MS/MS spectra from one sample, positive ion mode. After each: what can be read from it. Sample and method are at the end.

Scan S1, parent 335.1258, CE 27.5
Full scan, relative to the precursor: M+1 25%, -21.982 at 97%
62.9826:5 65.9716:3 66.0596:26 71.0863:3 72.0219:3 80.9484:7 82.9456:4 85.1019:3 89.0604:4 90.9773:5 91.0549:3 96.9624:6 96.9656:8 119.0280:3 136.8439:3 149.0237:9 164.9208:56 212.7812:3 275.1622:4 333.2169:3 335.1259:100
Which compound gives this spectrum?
The ion is C19H20NaO4+. Another ion of the same compound would help confirm this. tR 15.1 min.

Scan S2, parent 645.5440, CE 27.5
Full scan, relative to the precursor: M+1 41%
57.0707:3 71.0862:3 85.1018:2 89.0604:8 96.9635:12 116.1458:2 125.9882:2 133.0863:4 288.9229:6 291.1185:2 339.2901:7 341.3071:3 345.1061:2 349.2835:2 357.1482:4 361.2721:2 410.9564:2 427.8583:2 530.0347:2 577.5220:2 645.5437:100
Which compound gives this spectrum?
The ion is C39H74NaO5+. tR 15.1 min.

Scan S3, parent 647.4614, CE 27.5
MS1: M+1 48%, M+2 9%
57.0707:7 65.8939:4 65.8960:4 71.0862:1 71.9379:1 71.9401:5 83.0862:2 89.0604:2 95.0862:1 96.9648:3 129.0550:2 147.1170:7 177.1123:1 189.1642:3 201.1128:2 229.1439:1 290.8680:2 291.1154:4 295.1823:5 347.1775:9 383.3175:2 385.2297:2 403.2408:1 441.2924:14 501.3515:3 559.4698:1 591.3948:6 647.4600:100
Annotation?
[M+H]+ of C42H63O3P; best candidate, uncertain: Irgafos 168, CC(C)(C)c1ccc(OP(Oc2ccc(C(C)(C)C)cc2C(C)(C)C)Oc2ccc(C(C)(C)C)cc2C(C)(C)C)c(C(C)(C)C)c1. tR 15.0 min.

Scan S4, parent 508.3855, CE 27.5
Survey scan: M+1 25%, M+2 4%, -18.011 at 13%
57.0707:6[C4H9+] 59.0500:4 69.0706:9[C5H9+] 81.0706:5[C6H9+] 82.9455:4 83.0862:18[C6H11+] 89.0604:57[C4H9O2+] 93.0704:6[C7H9+] 95.0861:16[C7H11+] 96.9632:12 97.0655:6[C6H9O+] 107.0708:6[C4H11O3+] 107.0860:15[C8H11+] 109.1016:13[C8H13+] 121.1015:22 133.0863:49[C6H13O3+] 135.1172:100 149.1175:9[C7H17O3+] 149.1330:11[C11H17+] 151.0968:9[C6H15O4+] 153.1278:10[C10H17O+] 177.1122:17[C8H17O4+] 191.1797:29[C14H23+] 195.1228:20[C8H19O5+] 209.1906:6[C14H25O+] 239.1493:18[C10H23O6+] 283.1757:14[C12H27O7+] 372.1671:14
Annotation?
Likely formula C26H50O8 ([M+NH4]+, ion C26H54NO8+). tR 15.0 min.

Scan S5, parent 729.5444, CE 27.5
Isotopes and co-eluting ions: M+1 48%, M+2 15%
57.0707:16[C4H9+] 69.0707:19[C5H9+] 71.0864:23[C5H11+] 81.0706:14[C6H9+] 83.0863:23[C6H11+] 87.0445:11[C4H7O2+] 89.0603:84 90.0921:13 93.0706:12[C7H9+] 95.0861:13[C7H11+] 96.9641:72 97.1019:13[C7H13+] 105.1288:11 107.0862:24[C8H11+] 108.0893:14 109.1018:13[C8H13+] 121.1017:27 133.0863:65 134.0899:12 135.1171:100 136.1205:44 149.1178:21[C7H17O3+] 149.1326:13[C11H17+] 192.1833:16 228.7465:12 357.9861:10 447.3602:31 661.5371:13
Identity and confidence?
Best ion formula, uncertain: C43H78KO6+. tR 15.1 min.

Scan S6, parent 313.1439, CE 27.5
57.0708:11[C4H9+] 59.0500:4 67.0550:3 69.0707:2 71.0863:9[C5H11+] 81.0706:4[C6H9+] 83.0863:3 85.1018:6[C6H13+] 91.0549:100[C7H7+] 95.0861:6[C7H11+] 96.9636:5 97.1018:4 109.1017:6[C8H13+] 123.1173:3 149.0236:27[C8H5O3+] 191.0706:4[C11H11O3+] 209.0810:6[C11H13O4+]
Best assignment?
Likely Benzyl butyl phthalate, CCCCOC(=O)c1ccccc1C(=O)OCc1ccccc1 or a close isomer (C19H20O4, [M+H]+). Class: Benzene and substituted derivatives. The spectrum may be mixed. tR 15.0 min.
Possible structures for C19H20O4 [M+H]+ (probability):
Benzyl butyl phthalate, CCCCOC(=O)c1ccccc1C(=O)OCc1ccccc1 0.89
other 0.11

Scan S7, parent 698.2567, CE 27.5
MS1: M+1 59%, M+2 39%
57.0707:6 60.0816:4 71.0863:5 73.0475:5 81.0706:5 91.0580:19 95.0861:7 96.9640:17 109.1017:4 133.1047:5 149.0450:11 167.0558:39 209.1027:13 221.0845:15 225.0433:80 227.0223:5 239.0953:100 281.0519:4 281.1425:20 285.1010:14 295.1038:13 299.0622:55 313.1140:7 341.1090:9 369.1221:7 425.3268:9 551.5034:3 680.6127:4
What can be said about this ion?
Likely siloxane background ion. tR 15.0 min.

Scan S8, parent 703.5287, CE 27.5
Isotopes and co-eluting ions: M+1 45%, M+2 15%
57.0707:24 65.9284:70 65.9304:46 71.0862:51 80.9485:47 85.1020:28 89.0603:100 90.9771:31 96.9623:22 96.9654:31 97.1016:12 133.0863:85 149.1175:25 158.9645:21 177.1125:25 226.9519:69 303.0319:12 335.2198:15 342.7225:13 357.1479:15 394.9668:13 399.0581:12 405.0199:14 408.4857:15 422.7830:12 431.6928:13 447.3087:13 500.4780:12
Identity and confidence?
The ion is C41H76KO6+. Another ion of the same compound would help confirm this. tR 15.1 min.

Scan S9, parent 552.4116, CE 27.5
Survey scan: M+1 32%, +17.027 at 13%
57.0708:15[C4H9+] 69.0707:12[C5H9+] 71.0864:12[C5H11+] 81.0706:8[C6H9+] 83.0862:19[C6H11+] 85.1019:9[C6H13+] 89.0604:66[C4H9O2+] 93.0704:8[C7H9+] 95.0861:20[C7H11+] 96.9637:18 107.0860:15[C8H11+] 109.1017:14[C8H13+] 121.1016:22 133.0863:64[C6H13O3+] 135.1171:100 149.1176:9[C7H17O3+] 149.1328:12[C11H17+] 151.0968:9[C6H15O4+] 153.1276:8[C10H17O+] 177.1126:16[C8H17O4+] 191.1796:28[C14H23+] 195.1230:17[C8H19O5+] 209.1903:6[C14H25O+] 239.1491:15 283.1761:9[C12H27O7+] 299.0620:5 440.2081:7 496.2697:6
Which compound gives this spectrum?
Best ion formula, uncertain: C28H58NO9+. tR 15.0 min.

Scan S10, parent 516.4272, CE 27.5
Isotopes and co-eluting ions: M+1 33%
57.0707:49[C4H9+] 67.0550:7[C5H7+] 71.0863:13[C5H11+] 81.0705:10[C6H9+] 83.0861:3 85.1018:10[C6H13+] 89.0605:4 90.9772:17 95.0862:15[C7H11+] 96.9637:5 107.9674:12 109.1016:13[C8H13+] 115.0217:3 123.0809:3 127.1121:63[C8H15O+] 137.1329:3 143.0167:8 145.1225:22[C8H17O2+] 155.1432:20[C10H19O+] 158.9644:13 173.1541:9[C10H21O2+] 205.1804:4 226.9520:13 233.2113:3 243.9422:4 313.2751:4 327.2534:53[C19H35O4+] 355.2847:100
Best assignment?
The ion is C29H58NO6+. Class: Glycerolipids. tR 15.1 min.

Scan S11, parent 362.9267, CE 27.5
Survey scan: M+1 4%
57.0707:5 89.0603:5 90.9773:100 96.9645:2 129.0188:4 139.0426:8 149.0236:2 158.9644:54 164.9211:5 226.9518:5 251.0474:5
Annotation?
Reads as salt cluster ion (C5H5O10Na6+). tR 15.0 min.

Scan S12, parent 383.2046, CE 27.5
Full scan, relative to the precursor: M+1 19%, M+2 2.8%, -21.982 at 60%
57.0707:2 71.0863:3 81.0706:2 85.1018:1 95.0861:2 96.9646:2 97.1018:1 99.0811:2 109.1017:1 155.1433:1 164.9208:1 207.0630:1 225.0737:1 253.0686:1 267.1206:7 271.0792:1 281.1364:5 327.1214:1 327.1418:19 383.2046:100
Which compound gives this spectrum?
The ion is C18H32NaO7+. tR 15.1 min.

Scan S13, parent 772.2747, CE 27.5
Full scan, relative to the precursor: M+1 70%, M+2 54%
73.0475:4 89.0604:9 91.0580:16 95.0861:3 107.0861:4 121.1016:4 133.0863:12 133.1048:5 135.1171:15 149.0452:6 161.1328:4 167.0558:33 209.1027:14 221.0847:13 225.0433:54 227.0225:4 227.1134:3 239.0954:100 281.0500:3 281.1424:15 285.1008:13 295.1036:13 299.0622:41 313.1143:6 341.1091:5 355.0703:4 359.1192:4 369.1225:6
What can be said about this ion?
Likely siloxane background ion. This scan alone may not settle the call. tR 15.0 min.

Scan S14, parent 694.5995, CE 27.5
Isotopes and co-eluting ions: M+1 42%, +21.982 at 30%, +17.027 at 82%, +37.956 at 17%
57.0708:28[C4H9+] 67.0550:40[C5H7+] 69.0706:19[C5H9+] 71.0500:45[C4H7O+] 71.0863:28[C5H11+] 81.0706:52[C6H9+] 83.0862:35[C6H11+] 85.1018:16[C6H13+] 89.0603:21 93.0704:11[C7H9+] 95.0862:60[C7H11+] 96.9625:25 97.1017:22[C7H13+] 107.0860:13[C8H11+] 109.1017:33[C8H13+] 121.1016:23 123.1172:31 135.1171:21 149.1326:13[C11H17+] 218.9199:13 226.9517:30 263.2375:16[C18H31O+] 395.3164:14[C24H43O4+] 397.3320:85[C24H45O4+] 407.3163:100[C25H43O4+] 409.3325:14[C25H45O4+] 495.2664:22 589.5205:60[C38H69O4+]
Best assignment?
Best ion formula, uncertain: C42H80NO6+. tR 15.0 min.

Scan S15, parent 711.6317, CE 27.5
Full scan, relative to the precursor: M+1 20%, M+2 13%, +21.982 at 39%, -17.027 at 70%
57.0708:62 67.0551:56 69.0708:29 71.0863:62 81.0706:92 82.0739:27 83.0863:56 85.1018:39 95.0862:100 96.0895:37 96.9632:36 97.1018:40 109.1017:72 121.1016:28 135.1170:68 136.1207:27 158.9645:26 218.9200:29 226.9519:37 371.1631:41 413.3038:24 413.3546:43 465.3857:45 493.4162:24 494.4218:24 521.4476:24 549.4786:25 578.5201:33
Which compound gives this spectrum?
Low-mass fragments fit 109.1017 C8H13+, 97.1018 C7H13+, 95.0862 C7H11+, 85.1018 C6H13+, 83.0863 C6H11+, 81.0706 C6H9+, 71.0863 C5H11+, 69.0708 C5H9+, 67.0551 C5H7+, 57.0708 C4H9+. tR 15.1 min.

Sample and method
Sample origin: Homo sapiens
MS platform: Thermo Q Exactive Orbitrap
Extract: hexane phase (neutral lipids)
Clinical group: healthy
Material: adipose tissue
Sample: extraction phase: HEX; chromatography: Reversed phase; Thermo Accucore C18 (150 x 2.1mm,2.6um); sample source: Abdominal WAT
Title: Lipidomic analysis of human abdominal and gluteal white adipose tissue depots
